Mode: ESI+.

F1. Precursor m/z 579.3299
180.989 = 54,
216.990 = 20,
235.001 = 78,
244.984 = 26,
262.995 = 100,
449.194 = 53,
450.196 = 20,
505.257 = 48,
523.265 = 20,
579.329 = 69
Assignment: Tentative composition C28H52O10P+. (p = 0.67). It comes off at 440 s.
Peak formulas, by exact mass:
  579.329 = C28H52O10P+ precursor
  523.265 = C24H44O10P+ (loss of C4H8)
  505.257 = C24H42O9P+ (loss of C4H10O)
  449.194 = C20H34O9P+
  262.995 = C8H8O8P+
  244.984 = C8H6O7P+
  216.990 = C7H6O6P+
  180.989 = C4H6O6P+

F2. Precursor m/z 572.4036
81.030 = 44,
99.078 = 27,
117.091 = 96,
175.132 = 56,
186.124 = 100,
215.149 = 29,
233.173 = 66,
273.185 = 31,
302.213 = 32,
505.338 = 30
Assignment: By mass alone: 117.091 C6H13O2+. It comes off at 434 s.

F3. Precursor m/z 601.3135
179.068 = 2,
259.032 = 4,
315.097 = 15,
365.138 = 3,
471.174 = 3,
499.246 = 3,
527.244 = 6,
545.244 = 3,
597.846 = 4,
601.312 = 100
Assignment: Tentative composition C28H51NaO10P+. This ion alone may not settle the call. It comes off at 438 s.

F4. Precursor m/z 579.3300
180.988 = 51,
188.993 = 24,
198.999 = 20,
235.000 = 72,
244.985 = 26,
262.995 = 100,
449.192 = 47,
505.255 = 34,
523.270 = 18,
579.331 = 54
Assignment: Tentative composition C28H52O10P+. (p = 0.67). It comes off at 439 s.
Peak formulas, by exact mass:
  579.331 = C28H52O10P+ precursor
  505.255 = C24H42O9P+ (loss of C4H10O)
  449.192 = C20H34O9P+
  262.995 = C8H8O8P+
  244.985 = C8H6O7P+
  235.000 = C7H8O7P+
  180.988 = C4H6O6P+

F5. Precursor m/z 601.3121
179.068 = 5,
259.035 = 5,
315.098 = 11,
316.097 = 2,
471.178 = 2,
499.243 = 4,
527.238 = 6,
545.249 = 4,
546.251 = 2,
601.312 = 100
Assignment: Likely formula C28H51O10P ([M+Na]+, ion C28H51NaO10P+). (p = 0.84). It comes off at 440 s.
Peak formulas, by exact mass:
  601.312 = C28H51NaO10P+ precursor
  545.249 = C24H43NaO10P+ (loss of C4H8)
  527.238 = C24H41NaO9P+ (loss of C4H10O)
  259.035 = C8H13NaO6P+
  179.068 = C8H12NaO3+

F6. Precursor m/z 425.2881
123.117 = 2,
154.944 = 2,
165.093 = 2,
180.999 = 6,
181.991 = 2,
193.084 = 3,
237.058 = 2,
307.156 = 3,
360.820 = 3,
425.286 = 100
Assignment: Tentative composition C22H42NaO6+. A better scan would help confirm this. It comes off at 438 s.

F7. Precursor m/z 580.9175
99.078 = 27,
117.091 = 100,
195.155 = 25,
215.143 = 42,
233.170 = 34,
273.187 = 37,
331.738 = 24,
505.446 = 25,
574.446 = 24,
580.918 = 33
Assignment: By mass alone: 117.091 C6H13O2+. It comes off at 434 s.

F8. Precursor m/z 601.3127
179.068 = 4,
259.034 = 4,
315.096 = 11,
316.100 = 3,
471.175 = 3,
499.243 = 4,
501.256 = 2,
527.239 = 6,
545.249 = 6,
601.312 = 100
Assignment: Likely formula C28H51O10P ([M+Na]+, ion C28H51NaO10P+). (p = 0.84). It comes off at 441 s.
Peak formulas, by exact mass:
  601.312 = C28H51NaO10P+ precursor
  545.249 = C24H43NaO10P+ (loss of C4H8)
  527.239 = C24H41NaO9P+ (loss of C4H10O)
  501.256 = C23H43NaO8P+
  471.175 = C20H33NaO9P+
  315.096 = C12H21NaO6P+
  259.034 = C8H13NaO6P+
  179.068 = C8H12NaO3+

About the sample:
Species: Homo sapiens
Instrument: maXis
Material: feces
Project: Danone fermentation study
